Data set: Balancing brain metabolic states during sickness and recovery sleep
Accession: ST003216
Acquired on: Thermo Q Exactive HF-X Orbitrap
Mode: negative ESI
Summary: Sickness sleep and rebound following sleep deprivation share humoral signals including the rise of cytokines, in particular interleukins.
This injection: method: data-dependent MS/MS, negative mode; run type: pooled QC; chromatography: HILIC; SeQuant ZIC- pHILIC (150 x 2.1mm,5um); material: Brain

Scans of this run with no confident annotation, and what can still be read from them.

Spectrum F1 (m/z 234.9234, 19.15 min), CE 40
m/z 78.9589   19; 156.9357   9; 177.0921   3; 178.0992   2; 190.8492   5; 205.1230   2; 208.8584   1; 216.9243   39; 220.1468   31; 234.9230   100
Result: Reads as inorganic or metal-containing ion. The spectrum may be mixed.

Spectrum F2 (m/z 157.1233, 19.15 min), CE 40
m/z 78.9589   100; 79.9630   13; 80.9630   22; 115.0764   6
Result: Best ion formula, uncertain: C9H17O2-. Some main peaks are unassigned, so the spectrum may be mixed. The spectrum may be mixed.

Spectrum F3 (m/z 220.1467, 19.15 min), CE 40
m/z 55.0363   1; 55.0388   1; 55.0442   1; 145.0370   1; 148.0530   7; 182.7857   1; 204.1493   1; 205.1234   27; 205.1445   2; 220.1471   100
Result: Ranked ion formulas (unconfirmed): C10H23NO2P- (44% of fragment height). The spectrum may be mixed.

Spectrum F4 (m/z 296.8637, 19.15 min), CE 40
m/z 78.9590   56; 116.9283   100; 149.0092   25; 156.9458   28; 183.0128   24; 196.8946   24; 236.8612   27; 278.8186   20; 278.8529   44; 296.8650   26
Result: Reads as inorganic or metal-containing ion. The spectrum may be mixed.

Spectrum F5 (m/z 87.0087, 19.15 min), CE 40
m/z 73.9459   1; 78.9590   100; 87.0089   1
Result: Best ion formula, uncertain: C3H3O3-. A better scan would help confirm this. Some main peaks are unassigned, so the spectrum may be mixed. The spectrum may be mixed.

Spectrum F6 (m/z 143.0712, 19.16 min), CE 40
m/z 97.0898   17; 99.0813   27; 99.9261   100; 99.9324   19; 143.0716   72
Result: Composition C7H11O3-; not identified further. The spectrum may be mixed.

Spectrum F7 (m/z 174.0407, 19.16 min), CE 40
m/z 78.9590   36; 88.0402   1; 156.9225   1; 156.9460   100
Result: Best ion formula, uncertain: C6H8NO5-. Some main peaks are unassigned, so the spectrum may be mixed.

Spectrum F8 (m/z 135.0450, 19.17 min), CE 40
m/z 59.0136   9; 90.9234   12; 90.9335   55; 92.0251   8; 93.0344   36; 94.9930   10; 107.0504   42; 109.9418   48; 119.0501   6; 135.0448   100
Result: Ion C8H7O2-, likely [M-H]- of C8H8O2; structure open. The spectrum may be mixed.

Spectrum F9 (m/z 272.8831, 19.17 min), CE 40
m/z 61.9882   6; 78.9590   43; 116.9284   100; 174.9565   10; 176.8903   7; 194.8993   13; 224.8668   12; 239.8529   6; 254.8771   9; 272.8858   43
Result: Reads as inorganic or metal-containing ion.

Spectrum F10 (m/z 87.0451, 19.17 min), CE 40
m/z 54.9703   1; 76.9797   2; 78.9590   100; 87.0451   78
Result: Best ion formula, uncertain: C4H7O2-. Some main peaks are unassigned, so the spectrum may be mixed.

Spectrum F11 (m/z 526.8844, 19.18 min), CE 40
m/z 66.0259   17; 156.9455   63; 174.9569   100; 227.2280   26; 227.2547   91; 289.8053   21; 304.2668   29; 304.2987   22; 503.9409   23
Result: Reads as inorganic or metal-containing ion. A better scan would help confirm this.

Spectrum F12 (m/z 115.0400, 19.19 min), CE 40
m/z 71.0135   21 [C3H3O2- (loss of C2H4O)]; 71.0501   98 [C4H7O- (loss of CO2)]; 97.0294   15 [C5H5O2- (loss of H2O)]; 97.9312   100; 115.0400   61 [C5H7O3- precursor]
Result: Ion C5H7O3-, likely [M-H]- of C5H8O3; structure open. The spectrum may be mixed.
Structure candidates for C5H8O3 [M-H]-, most likely first: 5-oxopentanoate, O=CCCCC(=O)O, p=0.15; 4-hydroxypent-2-enoic acid, CC(O)C=CC(=O)O, p=0.07; 3-hydroxypent-3-enoic acid, CC=C(O)CC(=O)O, p=0.07; none of these, p=0.71

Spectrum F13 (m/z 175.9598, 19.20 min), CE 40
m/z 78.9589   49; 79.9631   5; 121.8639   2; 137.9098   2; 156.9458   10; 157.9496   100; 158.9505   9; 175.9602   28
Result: Best ion formula, uncertain: CH5O6P2-. What was isolated is the M+1 isotope of that ion.

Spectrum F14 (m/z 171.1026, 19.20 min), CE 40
m/z 59.0136   12 [C2H3O2-]; 78.9588   12; 96.9600   51; 108.8625   7; 109.0651   7 [C7H9O- (loss of C2H6O2)]; 127.0764   76 [C7H11O2- (loss of C2H4O)]; 127.1128   19 [C8H15O- (loss of CO2)]; 128.0798   8; 153.0924   9 [C9H13O2- (loss of H2O)]; 171.1040   100 [C9H15O3- precursor]
Result: Best ion formula, uncertain: C9H15O3-. The spectrum may be mixed.

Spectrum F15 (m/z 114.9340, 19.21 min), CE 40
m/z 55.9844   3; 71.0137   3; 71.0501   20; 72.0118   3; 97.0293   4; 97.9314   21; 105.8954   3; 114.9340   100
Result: Unknown. The spectrum may be mixed.

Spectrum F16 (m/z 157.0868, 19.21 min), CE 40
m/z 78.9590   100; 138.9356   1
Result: Reads as inorganic or metal-containing ion. A better scan would help confirm this. The spectrum may be mixed.

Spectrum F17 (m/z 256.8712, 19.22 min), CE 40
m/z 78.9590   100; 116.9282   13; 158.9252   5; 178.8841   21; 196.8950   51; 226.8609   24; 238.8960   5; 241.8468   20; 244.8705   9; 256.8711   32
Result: Reads as inorganic or metal-containing ion. The spectrum may be mixed.

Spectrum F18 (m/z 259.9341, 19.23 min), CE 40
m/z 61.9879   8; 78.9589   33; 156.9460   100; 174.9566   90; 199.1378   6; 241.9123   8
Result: Reads as inorganic or metal-containing ion.

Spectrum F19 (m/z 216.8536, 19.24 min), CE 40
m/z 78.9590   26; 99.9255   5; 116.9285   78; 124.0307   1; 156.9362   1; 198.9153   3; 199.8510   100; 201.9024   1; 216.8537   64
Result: Reads as inorganic or metal-containing ion.

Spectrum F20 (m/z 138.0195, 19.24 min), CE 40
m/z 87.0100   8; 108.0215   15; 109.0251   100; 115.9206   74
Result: Ion C6H4NO3-, likely [M-H]- of C6H5NO3; structure open. Some main peaks are unassigned, so the spectrum may be mixed.

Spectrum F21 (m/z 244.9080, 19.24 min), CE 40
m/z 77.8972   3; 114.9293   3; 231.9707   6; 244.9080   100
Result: Best ion formula, uncertain: C8Cl3N2O-.

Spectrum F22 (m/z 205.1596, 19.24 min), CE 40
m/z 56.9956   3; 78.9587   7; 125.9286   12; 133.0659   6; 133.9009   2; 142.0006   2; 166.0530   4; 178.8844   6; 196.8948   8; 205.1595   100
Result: Best ion formula, uncertain: C14H21O-. This spectrum alone may not be enough to confirm it.

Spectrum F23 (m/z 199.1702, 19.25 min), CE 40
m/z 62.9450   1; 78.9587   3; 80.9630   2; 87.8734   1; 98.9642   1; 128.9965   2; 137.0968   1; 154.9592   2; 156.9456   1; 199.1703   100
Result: Ion C12H23O2-, likely [M-H]- of C12H24O2; structure open.

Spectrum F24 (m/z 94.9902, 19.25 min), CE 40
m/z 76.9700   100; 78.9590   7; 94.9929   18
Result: Best ion formula, uncertain: CH4O3P-. Some main peaks are unassigned, so the spectrum may be mixed. The spectrum may be mixed.

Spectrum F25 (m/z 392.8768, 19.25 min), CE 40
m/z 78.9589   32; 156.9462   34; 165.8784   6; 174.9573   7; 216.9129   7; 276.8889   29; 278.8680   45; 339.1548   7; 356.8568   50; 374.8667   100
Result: Reads as inorganic or metal-containing ion.

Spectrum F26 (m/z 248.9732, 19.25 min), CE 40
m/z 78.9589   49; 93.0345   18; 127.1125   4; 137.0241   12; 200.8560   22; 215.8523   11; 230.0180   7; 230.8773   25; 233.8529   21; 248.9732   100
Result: Unknown. The spectrum may be mixed.

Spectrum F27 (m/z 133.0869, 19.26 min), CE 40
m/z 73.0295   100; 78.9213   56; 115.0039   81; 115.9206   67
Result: Ion C6H13O3-, likely [M-H]- of C6H14O3; structure open.

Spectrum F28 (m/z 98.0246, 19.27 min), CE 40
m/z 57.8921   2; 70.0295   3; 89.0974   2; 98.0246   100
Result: Ion C4H4NO2-, likely [M-H]- of C4H5NO2; structure open.

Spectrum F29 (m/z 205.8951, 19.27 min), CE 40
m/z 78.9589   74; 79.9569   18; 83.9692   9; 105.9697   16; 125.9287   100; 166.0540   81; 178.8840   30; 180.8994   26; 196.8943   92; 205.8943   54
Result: Reads as inorganic or metal-containing ion.

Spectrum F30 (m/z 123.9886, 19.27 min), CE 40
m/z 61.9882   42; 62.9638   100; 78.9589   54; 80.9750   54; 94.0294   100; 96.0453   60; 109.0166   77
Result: Reads as inorganic or metal-containing ion. The spectrum may be mixed.

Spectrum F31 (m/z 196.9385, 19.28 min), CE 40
m/z 78.9590   100 [O3P- metaphosphate]; 116.9284   2; 178.8924   5; 178.9277   2; 179.9011   1; 196.9383   22 [CH4NaO6P2- precursor]
Result: Likely Medronic acid, O=P(O)(O)CP(=O)(O)O (CH6O6P2, [M+Na-2H]-). Class: Organic phosphonic acids and derivatives. This ion alone may not settle the call.

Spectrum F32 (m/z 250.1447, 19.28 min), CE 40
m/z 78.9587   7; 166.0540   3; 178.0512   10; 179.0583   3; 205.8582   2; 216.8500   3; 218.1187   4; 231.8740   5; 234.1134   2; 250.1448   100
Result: Best ion formula, uncertain: C14H20NO3-. This spectrum alone may not be enough to confirm it.

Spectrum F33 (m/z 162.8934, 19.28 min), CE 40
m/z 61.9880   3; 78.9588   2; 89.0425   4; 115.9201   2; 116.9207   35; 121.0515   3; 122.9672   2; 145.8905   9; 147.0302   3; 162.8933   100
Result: Unknown. The spectrum may be mixed.

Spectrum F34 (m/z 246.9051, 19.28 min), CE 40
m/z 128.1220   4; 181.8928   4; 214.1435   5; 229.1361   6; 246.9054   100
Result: Best ion formula, uncertain: C8Cl3N2O-. What was isolated is the M+2 isotope of that ion.
